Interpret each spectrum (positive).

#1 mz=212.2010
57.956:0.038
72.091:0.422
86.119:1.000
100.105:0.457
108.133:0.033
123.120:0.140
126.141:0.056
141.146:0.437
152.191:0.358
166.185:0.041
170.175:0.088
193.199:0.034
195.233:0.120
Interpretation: Tentative composition C13H26NO+. Some main peaks are unassigned, so the spectrum may be mixed. It comes off at 2037 s.

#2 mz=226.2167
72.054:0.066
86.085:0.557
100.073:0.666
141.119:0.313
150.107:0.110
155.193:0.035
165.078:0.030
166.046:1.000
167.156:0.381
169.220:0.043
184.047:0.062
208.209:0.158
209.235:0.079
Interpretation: Tentative composition C14H28NO+. Some main peaks are unassigned, so the spectrum may be mixed. It comes off at 2041 s.

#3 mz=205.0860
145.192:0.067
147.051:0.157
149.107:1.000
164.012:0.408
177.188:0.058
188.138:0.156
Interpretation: Tentative composition C12H13O3+. A better scan would help confirm this. Some main peaks are unassigned, so the spectrum may be mixed. It comes off at 2042 s.

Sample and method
Instrument: LTQ Velos ETD
Sample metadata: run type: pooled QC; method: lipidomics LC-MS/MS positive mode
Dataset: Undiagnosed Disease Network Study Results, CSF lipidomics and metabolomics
